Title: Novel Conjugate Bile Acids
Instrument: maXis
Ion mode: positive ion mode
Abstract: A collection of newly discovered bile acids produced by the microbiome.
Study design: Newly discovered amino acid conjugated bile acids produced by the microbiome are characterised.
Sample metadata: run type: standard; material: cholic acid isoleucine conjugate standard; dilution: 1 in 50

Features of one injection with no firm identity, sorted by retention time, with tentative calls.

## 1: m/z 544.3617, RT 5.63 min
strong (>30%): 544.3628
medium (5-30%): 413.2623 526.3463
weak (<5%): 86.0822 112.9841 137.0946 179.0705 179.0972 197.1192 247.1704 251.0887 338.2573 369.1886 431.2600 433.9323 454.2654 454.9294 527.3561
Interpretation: Ion formula probably C30H51NNaO6+.

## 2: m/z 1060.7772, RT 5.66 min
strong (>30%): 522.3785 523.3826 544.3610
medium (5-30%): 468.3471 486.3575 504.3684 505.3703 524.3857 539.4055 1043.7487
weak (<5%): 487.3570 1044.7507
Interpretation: Composition C60H106N3O12+; not identified further. Another ion of the same compound would help confirm this. Much of the strong signal is not assigned to this ion.

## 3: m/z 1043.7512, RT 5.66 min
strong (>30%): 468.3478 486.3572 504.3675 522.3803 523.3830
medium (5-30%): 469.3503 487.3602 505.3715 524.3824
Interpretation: Composition C60H103N2O12+; not identified further.

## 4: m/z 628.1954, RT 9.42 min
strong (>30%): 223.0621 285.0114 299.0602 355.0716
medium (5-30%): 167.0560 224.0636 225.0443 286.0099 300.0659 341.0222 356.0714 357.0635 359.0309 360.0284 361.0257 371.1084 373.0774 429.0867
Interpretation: Likely siloxane background ion. Estimated probability 0.95.

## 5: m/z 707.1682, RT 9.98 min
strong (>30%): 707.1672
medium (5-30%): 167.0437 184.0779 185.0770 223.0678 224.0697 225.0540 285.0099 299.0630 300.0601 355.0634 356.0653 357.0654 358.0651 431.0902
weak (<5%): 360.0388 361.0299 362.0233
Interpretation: Unknown.

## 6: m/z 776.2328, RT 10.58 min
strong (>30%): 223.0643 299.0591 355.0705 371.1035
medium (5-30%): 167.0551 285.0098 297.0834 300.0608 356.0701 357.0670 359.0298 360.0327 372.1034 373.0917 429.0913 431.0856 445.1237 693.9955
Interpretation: Likely siloxane background ion. Estimated probability 0.95.

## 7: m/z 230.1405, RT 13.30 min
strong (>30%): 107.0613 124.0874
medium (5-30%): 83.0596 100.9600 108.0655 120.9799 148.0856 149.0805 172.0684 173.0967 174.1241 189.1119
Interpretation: Ion formula probably C12H16N5+. This spectrum alone may not be enough to confirm it. Estimated probability 0.68.
Assigned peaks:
- 83.0596 C4H7N2+
- 107.0613 C6H7N2+
- 124.0874 C6H10N3+

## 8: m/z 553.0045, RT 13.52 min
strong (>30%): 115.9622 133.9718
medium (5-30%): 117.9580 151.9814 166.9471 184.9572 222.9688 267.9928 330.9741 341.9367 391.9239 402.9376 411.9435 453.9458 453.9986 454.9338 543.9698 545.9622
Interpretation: Likely inorganic or metal-containing ion. Estimated probability 0.65.
